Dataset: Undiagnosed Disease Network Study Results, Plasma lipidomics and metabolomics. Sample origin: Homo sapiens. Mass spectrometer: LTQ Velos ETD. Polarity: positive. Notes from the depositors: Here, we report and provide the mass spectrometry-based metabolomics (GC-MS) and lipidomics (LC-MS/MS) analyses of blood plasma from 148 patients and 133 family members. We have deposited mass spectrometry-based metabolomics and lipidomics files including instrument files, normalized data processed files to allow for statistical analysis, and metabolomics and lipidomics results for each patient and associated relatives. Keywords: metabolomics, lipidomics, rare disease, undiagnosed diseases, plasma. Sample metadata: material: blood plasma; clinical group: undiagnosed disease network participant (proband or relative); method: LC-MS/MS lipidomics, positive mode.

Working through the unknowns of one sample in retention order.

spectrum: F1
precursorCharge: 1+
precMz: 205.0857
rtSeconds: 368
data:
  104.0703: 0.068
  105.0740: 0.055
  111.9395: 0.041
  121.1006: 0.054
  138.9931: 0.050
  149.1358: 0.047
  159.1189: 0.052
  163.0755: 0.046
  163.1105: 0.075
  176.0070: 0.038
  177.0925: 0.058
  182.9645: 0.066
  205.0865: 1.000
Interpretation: Ion formula probably C12H13O3+. This scan alone may not settle the call.

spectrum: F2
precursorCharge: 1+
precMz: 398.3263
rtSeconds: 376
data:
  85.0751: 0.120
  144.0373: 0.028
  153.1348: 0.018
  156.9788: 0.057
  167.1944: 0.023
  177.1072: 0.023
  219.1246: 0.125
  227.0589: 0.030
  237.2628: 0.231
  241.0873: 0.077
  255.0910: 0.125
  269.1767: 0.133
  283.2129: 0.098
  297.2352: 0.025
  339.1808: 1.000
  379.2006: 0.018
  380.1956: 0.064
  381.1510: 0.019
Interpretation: Ion formula probably C23H44NO4+. This scan alone may not settle the call. Much of the strong signal is not assigned to this ion.

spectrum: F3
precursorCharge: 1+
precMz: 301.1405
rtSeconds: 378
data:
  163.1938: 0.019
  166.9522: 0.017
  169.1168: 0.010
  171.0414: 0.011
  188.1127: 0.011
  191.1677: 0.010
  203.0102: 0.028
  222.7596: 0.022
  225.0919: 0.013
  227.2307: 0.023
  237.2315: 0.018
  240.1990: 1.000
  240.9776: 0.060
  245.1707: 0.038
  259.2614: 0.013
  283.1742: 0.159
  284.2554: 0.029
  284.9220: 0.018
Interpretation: Ion formula C16H22NaO4+; adduct and structure open. Another ion of the same compound would help confirm this. Much of the strong signal is not assigned to this ion.

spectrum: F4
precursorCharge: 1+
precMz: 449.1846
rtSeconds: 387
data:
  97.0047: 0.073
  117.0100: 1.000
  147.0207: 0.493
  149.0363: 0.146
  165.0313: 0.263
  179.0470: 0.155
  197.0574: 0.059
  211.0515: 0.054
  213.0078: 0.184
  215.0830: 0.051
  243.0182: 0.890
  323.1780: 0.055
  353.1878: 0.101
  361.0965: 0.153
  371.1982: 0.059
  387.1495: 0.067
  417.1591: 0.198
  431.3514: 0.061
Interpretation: Ion formula probably C20H35O7P2+.
Fragment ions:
- 97.0047 CH6O3P+
- 147.0207 C5H8O3P+
- 149.0363 C5H10O3P+
- 165.0313 C5H10O4P+
- 179.0470 C6H12O4P+
- 211.0515 C10H12O3P+
- 213.0078 C5H11O5P2+
- 215.0830 C10H16O3P+
- 243.0182 C6H13O6P2+
- 323.1780 C18H28O3P+ loss of C2H7O4P
- 353.1878 C19H30O4P+ loss of CH5O3P
- 361.0965 C15H23O6P2+ loss of C5H12O
- 387.1495 C18H29O5P2+ loss of C2H6O2
- 417.1591 C19H31O6P2+ loss of CH4O

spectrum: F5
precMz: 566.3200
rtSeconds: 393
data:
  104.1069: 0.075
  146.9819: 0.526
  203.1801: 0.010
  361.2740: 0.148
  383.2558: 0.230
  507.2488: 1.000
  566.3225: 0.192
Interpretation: Likely the lipid LPC 20:4 (C28H50NO7P, [M+Na]+).
Fragment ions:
- 104.1069 C5H14NO+
- 146.9819 C2H5NaO4P+
- 361.2740 C23H37O3+
- 507.2488 C25H41NaO7P+ loss of C3H9N
- 566.3225 C28H50NNaO7P+ (precursor)

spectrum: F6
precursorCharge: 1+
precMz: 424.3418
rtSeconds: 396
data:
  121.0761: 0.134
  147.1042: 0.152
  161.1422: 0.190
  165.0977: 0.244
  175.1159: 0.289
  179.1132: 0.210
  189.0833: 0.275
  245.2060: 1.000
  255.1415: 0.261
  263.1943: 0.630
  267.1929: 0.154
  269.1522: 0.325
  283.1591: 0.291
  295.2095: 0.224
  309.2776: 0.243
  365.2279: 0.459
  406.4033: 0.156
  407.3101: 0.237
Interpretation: Ion formula probably C25H46NO4+. Much of the strong signal is not assigned to this ion.

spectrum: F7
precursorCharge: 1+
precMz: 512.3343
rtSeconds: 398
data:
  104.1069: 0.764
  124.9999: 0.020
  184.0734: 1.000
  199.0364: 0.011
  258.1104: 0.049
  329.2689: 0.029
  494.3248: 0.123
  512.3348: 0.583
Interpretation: A weak lead: LPC 16:0;O, C24H50NO8P, [M+H]+.
Fragment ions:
- 104.1069 C5H14NO+
- 184.0734 C5H15NO4P+
- 258.1104 C8H21NO6P+
- 494.3248 C24H49NO7P+ loss of H2O
- 512.3348 C24H51NO8P+ (precursor)

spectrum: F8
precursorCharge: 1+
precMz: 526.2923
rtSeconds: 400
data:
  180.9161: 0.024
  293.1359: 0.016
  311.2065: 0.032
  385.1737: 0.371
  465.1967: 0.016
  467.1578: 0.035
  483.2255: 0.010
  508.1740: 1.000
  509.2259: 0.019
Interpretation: Ion formula probably C27H45NO7P+. This scan alone may not settle the call. Much of the strong signal is not assigned to this ion.

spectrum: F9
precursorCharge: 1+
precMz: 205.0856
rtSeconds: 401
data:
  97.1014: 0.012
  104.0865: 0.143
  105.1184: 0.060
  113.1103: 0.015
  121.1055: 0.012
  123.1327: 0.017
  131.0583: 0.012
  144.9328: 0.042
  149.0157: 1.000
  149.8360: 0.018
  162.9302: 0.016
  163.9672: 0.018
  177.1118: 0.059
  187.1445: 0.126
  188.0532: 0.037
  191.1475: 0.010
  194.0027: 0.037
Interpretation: Ion formula C12H13O3+; adduct and structure open. This scan alone may not settle the call. Much of the strong signal is not assigned to this ion.

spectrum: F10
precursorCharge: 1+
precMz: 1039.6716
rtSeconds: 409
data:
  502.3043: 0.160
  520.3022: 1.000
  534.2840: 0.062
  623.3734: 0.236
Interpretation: Ion formula probably C52H101N2O14P2+. This scan alone may not settle the call. Much of the strong signal is not assigned to this ion.

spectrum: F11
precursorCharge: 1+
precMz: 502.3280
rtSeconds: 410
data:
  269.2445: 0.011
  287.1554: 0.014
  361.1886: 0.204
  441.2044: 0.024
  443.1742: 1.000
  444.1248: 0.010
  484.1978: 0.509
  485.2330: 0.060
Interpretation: Ion formula probably C26H49NO6P+. This scan alone may not settle the call. Much of the strong signal is not assigned to this ion.

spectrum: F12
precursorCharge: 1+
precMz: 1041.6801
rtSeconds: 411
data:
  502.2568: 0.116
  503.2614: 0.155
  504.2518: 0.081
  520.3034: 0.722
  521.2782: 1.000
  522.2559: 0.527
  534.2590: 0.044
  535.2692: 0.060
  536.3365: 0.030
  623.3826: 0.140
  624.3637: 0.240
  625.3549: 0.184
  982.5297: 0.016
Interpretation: Ion formula probably C52H101N2O14P2+. The selected precursor is its M+2 isotope peak.

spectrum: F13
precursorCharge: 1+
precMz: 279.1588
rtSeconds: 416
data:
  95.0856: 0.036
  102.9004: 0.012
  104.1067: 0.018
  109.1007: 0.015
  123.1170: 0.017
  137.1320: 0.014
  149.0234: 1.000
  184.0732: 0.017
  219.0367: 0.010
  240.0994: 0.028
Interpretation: Tentatively Dibutyl phthalate, CCCCOC(=O)c1ccccc1C(=O)OCCCC or a related isomer (C16H22O4, [M+H]+).
Fragment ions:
- 149.0234 C8H5O3+ loss of C8H18O
Chance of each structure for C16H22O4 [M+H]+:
- Dibutyl phthalate, CCCCOC(=O)c1ccccc1C(=O)OCCCC: 52%
- Diisobutyl phthalate, CC(C)COC(=O)c1ccccc1C(=O)OCC(C)C: 7%
- MEHP, CCCCC(CC)COC(=O)c1ccccc1C(=O)O: 5%
- something else: 36%

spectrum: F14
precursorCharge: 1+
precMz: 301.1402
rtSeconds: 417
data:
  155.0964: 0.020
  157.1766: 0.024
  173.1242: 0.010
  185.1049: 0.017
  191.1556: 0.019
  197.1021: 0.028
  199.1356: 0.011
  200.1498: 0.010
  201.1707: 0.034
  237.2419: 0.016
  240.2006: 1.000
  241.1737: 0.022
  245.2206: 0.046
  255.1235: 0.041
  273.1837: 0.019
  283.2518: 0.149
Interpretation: Ion formula C16H22NaO4+; adduct and structure open. Another ion of the same compound would help confirm this. Much of the strong signal is not assigned to this ion.

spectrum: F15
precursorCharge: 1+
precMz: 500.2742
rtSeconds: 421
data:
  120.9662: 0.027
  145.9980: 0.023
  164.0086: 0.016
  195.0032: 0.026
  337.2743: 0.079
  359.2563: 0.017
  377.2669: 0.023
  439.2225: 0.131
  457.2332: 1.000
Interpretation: A weak lead: LPE 18:2, C23H44NO7P, [M+Na]+.
Fragment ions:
- 337.2743 C21H37O3+ loss of C2H7NNaO4P
- 439.2225 C21H37NaO6P+ loss of C2H7NO
- 457.2332 C21H39NaO7P+ loss of C2H5N

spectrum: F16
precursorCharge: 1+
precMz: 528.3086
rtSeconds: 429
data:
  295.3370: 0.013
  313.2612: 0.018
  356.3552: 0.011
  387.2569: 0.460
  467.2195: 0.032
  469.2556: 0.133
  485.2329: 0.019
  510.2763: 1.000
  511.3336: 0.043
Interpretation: Ion formula probably C27H47NO7P+. This scan alone may not settle the call.
Fragment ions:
- 510.2763 C27H43O7P+•

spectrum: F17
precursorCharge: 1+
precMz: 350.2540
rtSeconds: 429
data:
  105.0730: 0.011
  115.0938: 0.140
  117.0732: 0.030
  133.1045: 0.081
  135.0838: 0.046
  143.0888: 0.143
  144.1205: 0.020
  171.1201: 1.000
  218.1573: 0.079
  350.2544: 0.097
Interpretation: Formula candidates: C18H40NOS2+, score 0.17. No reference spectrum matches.

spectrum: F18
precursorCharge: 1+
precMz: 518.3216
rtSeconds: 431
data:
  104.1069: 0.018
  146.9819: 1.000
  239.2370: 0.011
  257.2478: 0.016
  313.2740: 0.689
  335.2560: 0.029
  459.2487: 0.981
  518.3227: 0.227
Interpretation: A weak lead: LPC 16:0, C24H50NO7P, [M+Na]+.
Fragment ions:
- 146.9819 C2H5NaO4P+
- 313.2740 C19H37O3+
- 459.2487 C21H41NaO7P+ loss of C3H9N
- 518.3227 C24H50NNaO7P+ (precursor)

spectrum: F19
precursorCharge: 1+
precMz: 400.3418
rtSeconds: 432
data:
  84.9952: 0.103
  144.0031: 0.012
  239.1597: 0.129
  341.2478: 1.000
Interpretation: Ion formula C23H46NO4+; adduct and structure open. This scan alone may not settle the call. Much of the strong signal is not assigned to this ion.

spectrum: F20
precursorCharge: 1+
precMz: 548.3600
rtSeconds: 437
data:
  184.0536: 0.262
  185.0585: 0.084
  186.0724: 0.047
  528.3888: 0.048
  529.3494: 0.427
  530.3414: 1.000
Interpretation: Ion formula probably C28H53NO7P+. The selected precursor is its M+2 isotope peak.

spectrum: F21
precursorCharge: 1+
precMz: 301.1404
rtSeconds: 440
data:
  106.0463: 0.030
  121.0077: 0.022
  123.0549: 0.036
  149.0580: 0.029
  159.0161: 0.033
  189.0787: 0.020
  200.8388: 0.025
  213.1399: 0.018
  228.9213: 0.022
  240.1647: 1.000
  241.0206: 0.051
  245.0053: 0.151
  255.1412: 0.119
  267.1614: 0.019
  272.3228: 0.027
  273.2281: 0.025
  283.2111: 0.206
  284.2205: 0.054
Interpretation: Ion formula C16H22NaO4+; adduct and structure open. Another ion of the same compound would help confirm this. Much of the strong signal is not assigned to this ion.

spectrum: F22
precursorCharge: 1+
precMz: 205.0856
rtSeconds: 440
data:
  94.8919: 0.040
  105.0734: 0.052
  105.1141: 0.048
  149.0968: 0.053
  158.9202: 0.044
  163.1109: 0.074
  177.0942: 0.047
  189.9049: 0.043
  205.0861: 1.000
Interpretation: Ion formula probably C12H13O3+. This scan alone may not settle the call.

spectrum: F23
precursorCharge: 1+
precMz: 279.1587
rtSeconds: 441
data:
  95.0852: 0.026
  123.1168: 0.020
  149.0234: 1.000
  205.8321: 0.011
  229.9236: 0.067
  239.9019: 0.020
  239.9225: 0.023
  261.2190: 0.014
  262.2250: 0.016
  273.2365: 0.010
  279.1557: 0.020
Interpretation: Ion C16H23O4+, likely [M+H]+ of C16H22O4; structure open.
Fragment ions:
- 149.0234 C8H5O3+ loss of C8H18O
Chance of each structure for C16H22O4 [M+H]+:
- Dibutyl phthalate, CCCCOC(=O)c1ccccc1C(=O)OCCCC: 30%
- Diisobutyl phthalate, CC(C)COC(=O)c1ccccc1C(=O)OCC(C)C: 8%
- MEHP, CCCCC(CC)COC(=O)c1ccccc1C(=O)O: 5%
- Octyl hydrogen phthalate, CCCCCCCCOC(=O)c1ccccc1C(=O)O: 5%
- something else: 52%

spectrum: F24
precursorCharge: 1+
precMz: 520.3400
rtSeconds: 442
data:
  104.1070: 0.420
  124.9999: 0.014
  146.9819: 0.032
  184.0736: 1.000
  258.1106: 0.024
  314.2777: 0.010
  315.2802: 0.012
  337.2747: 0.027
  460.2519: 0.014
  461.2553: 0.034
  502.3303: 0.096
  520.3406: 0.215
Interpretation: Ion C26H51NO7P+, likely [M+H]+ of C26H50NO7P; structure open.
Fragment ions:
- 104.1070 C5H14NO+
- 184.0736 C5H15NO4P+
- 502.3303 C26H49NO6P+ loss of H2O
- 520.3406 C26H51NO7P+ (precursor)

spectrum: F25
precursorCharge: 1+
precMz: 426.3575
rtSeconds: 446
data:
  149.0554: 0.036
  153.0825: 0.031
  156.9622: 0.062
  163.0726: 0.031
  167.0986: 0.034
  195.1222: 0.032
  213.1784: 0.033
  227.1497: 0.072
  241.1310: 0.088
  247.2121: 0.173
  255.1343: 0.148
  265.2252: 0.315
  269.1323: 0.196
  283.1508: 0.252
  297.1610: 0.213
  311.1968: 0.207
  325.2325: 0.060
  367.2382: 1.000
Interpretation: Ion formula C25H48NO4+; adduct and structure open. This scan alone may not settle the call. Much of the strong signal is not assigned to this ion.
